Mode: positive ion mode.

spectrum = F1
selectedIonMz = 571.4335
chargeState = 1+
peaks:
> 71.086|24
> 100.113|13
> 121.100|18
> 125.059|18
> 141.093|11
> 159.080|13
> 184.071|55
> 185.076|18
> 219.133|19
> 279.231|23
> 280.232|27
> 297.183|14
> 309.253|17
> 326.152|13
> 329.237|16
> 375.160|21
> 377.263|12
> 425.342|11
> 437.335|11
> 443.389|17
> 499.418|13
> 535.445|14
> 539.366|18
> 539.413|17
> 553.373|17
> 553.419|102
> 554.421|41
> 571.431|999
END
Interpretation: By mass alone: 100.113 C6H14N+, 71.086 C5H11+. No confident formula. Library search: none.

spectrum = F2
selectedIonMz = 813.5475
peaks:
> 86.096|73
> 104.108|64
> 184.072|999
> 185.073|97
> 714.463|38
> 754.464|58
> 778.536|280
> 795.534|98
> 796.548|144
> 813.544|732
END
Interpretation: By mass alone: 104.108 C5H14NO+, 86.096 C5H12N+. No confident formula. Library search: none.

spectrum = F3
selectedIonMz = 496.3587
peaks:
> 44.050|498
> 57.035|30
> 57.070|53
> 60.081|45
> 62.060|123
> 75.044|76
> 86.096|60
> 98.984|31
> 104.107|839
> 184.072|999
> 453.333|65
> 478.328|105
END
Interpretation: By mass alone: 104.107 C5H14NO+, 86.096 C5H12N+, 75.044 C3H7O2+, 62.060 C2H8NO+, 57.070 C4H9+, 44.050 C2H6N+. Possible markers: 104.107 (choline). No confident formula. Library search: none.

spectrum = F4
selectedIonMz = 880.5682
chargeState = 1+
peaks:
> 86.096|54 "C5H12N+"
> 87.104|10
> 104.105|6
> 184.071|120
> 185.072|11
> 341.215|10 "C15H33O8+"
> 416.347|9
> 448.163|14
> 621.347|11
> 637.459|7
> 680.429|6
> 697.501|72
> 698.011|6
> 723.169|7
> 724.451|7
> 726.388|12
> 745.471|7
> 804.505|12
> 821.299|6
> 821.487|179
> 822.493|38
> 848.558|9
> 862.551|30 "C48H81NO10P+"
> 863.579|6
> 880.562|999 "precursor"
END
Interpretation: Best ion formula, uncertain: C48H83NO11P+. Class: Glycerophospholipids.

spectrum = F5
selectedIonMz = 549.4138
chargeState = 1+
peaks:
> 55.055|35
> 57.071|35
> 83.086|52 "C6H11+"
> 95.085|33
> 97.100|45 "C7H13+"
> 120.066|50
> 137.095|31
> 159.117|35
> 165.090|999 "C10H13O2+"
> 166.094|412
> 179.105|43
> 184.070|55
> 269.173|35
> 270.075|32
> 333.149|45
> 335.159|31
> 373.303|43
> 495.417|48
> 513.423|77
> 531.437|91
END
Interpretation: Best ion formula, uncertain: C33H57O6+.

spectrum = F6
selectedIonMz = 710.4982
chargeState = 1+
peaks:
> 184.072|999 "C5H15NO4P+"
> 678.470|705 "C35H69NO9P+"
> 679.471|101
END
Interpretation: Best ion formula, uncertain: C36H73NO10P+. Class: Glycerophospholipids.

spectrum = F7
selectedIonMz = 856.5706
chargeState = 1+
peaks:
> 86.096|59 "C5H12N+"
> 184.072|494 "C5H15NO4P+"
> 673.494|27 "C41H70O5P+"
> 797.486|83
> 820.526|16
> 838.550|118
> 856.564|999 "precursor"
END
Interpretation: Best ion formula, uncertain: C46H83NO11P+.

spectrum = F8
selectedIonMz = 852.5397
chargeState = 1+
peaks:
> 71.072|8
> 86.097|41 "C5H12N+"
> 184.073|89 "C5H15NO4P+"
> 669.470|71
> 670.459|10
> 793.460|277 "C43H70O11P+"
> 794.460|47 "C42H69NO11P+"
> 834.540|10
> 852.535|999 "precursor"
END
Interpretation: Best ion formula, uncertain: C46H79NO11P+. A better scan would help confirm this.

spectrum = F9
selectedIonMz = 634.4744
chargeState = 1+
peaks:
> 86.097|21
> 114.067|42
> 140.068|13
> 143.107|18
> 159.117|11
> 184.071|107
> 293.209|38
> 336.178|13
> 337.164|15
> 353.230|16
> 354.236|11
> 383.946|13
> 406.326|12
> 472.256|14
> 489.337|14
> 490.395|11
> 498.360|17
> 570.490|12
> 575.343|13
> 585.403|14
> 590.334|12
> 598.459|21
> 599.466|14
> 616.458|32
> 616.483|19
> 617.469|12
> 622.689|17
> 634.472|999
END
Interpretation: By mass alone: 159.117 C12H15+, 143.107 C8H15O2+, 86.097 C5H12N+. No confident formula. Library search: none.

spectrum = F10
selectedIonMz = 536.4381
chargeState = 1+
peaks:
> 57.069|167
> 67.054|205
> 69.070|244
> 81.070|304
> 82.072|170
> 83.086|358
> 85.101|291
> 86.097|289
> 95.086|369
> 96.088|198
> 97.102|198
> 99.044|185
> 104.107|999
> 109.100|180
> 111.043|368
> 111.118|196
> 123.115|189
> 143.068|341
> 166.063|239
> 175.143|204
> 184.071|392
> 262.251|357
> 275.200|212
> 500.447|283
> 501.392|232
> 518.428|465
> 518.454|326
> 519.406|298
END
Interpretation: Neutral losses: H2O to 518.428. By mass alone: 111.118 C8H15+, 104.107 C5H14NO+, 95.086 C7H11+, 86.097 C5H12N+, 85.101 C6H13+, 83.086 C6H11+, 81.070 C6H9+, 69.070 C5H9+, 67.054 C5H7+, 57.069 C4H9+. Possible markers: 104.107 (choline). No confident formula. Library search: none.

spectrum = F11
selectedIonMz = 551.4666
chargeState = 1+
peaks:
> 55.055|175 "C4H7+"
> 67.055|140 "C5H7+"
> 69.070|448 "C5H9+"
> 71.084|300 "C5H11+"
> 81.069|264 "C6H9+"
> 83.086|139 "C6H11+"
> 95.085|247 "C7H11+"
> 97.101|500 "C7H13+"
> 109.100|237 "C8H13+"
> 111.045|138
> 123.116|136 "C9H15+"
> 125.059|999 "C7H9O2+"
> 135.117|261 "C10H15+"
> 137.096|165 "C9H13O+"
> 141.124|138
> 143.069|290
> 184.070|147
> 245.223|373
> 249.184|175 "C16H25O2+"
> 257.156|126
> 263.235|272 "C18H31O+"
> 373.308|291
> 391.387|144
> 487.454|213
> 497.432|452 "C34H57O2+"
> 508.425|155
> 515.443|294 "C34H59O3+"
> 533.451|908 "C34H61O4+"
END
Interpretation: Best ion formula, uncertain: C34H63O5+.

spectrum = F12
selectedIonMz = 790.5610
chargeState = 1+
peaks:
> 184.072|999 "C5H15NO4P+"
> 650.440|34
> 772.547|257 "C42H79NO9P+"
> 773.547|72
> 790.556|636 "precursor"
END
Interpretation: Likely formula C42H80NO10P ([M+H]+, ion C42H81NO10P+).

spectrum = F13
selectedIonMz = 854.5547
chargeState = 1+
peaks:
> 86.096|20
> 184.072|539 "C5H15NO4P+"
> 671.481|19
> 795.469|63
> 818.540|42
> 836.541|92 "C46H79NO10P+"
> 837.551|18
> 854.550|999 "precursor"
END
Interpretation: Best ion formula, uncertain: C46H81NO11P+.

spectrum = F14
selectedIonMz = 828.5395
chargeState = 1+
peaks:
> 86.096|75 "C5H12N+"
> 183.098|12
> 184.073|251 "C5H15NO4P+"
> 248.159|9
> 297.180|9
> 304.089|11
> 305.209|28 "C19H29O3+"
> 388.176|12 "C21H26NO6+"
> 471.207|8
> 488.236|9
> 500.307|12
> 586.345|10
> 627.461|21
> 645.468|27
> 681.367|13
> 710.477|10
> 740.450|26 "C39H67NO10P+"
> 769.459|154 "C41H70O11P+"
> 770.461|36
> 778.306|8
> 778.540|12
> 784.428|9
> 784.541|10
> 792.537|27
> 796.547|9
> 810.554|42
> 811.540|10
> 828.535|999 "precursor"
END
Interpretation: Best ion formula, uncertain: C44H79NO11P+.
Chance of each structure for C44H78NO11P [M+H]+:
CCCCCC=CCC1C(=CC2OC2CCCC(=O)OC(COC(=O)CCCCCCCCCCCCCCC)COP(=O)([O-])OCC[N+](C)(C)C)C(=O)CC1O: 0.38
other: 0.62

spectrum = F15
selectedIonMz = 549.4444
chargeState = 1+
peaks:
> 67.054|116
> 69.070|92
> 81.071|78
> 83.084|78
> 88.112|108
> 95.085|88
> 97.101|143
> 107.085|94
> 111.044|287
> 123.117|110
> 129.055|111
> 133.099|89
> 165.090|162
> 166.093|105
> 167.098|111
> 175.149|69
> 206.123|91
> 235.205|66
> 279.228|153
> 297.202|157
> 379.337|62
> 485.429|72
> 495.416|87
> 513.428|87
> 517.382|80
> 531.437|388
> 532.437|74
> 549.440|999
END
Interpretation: Neutral losses: CH2O2 + H2O to 485.429. Candidate ion formulas, none certain: C29H61N2O7+ (score 0.79, explains 78%). If right, neutral C29H60N2O7, [M+H]+. Assuming C29H61N2O7+: fragment formulas: 531.437 C29H59N2O6+, 513.428 C29H57N2O5+, 495.416 C29H55N2O4+, 485.429 C28H57N2O4+, 297.202 C12H29N2O6+, 279.228 C13H31N2O4+, 235.205 C16H27O+, 175.149 C13H19+, 165.090 C10H13O2+, 129.055 C6H9O3+, 123.117 C9H15+, 111.044 C6H7O2+, 107.085 C8H11+, 97.101 C7H13+, 95.085 C7H11+, 88.112 C5H14N+, 83.084 C6H11+, 81.071 C6H9+, 69.070 C5H9+, 67.054 C5H7+. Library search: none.

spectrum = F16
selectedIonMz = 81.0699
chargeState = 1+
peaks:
> 41.039|999 "C3H5+"
> 53.039|389 "C4H5+"
> 62.963|189
> 65.039|68 "C5H5+"
> 78.041|98
> 79.054|710
> 81.069|160 "precursor"
END
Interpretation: Best ion formula, uncertain: C6H9+.

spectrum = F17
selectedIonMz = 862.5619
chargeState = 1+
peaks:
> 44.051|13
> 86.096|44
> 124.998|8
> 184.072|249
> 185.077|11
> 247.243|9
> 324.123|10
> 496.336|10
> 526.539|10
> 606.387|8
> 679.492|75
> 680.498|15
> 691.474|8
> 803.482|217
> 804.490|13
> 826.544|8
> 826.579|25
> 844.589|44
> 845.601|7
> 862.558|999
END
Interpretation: By mass alone: 86.096 C5H12N+, 44.051 C2H6N+. No confident formula. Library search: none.

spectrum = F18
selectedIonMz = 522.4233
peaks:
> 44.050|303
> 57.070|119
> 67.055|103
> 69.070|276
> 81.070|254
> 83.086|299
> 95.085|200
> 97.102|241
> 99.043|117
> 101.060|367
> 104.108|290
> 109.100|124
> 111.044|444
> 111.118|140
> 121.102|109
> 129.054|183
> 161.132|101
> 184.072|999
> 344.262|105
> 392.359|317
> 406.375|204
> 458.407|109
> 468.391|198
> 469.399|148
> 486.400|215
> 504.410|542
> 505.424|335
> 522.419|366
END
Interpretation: Neutral losses: H2O to 504.410, 2 H2O to 486.400, 3 H2O to 468.391, CH2O2 + H2O to 458.407. By mass alone: 161.132 C12H17+, 121.102 C9H13+, 111.118 C8H15+, 104.108 C5H14NO+, 97.102 C7H13+, 95.085 C7H11+, 83.086 C6H11+, 81.070 C6H9+, 69.070 C5H9+, 67.055 C5H7+, 57.070 C4H9+, 44.050 C2H6N+. Possible markers: 104.108 (choline). No confident formula. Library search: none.

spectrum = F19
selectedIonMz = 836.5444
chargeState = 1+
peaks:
> 72.080|10
> 86.096|27
> 104.107|10
> 136.073|12
> 184.071|209
> 408.205|9
> 653.472|95
> 654.466|14
> 768.505|9
> 777.465|240 "C43H70O10P+"
> 778.470|18
> 818.539|21
> 819.527|10
> 836.539|999 "precursor"
END
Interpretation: Best ion formula, uncertain: C46H79NO10P+. The call may need more than this one scan.

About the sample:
Species: Homo sapiens
MS platform: 6545 Q-TOF LC/MS
Dataset: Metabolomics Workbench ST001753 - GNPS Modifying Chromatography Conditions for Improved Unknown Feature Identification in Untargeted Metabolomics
Keywords: GNPS
MassIVE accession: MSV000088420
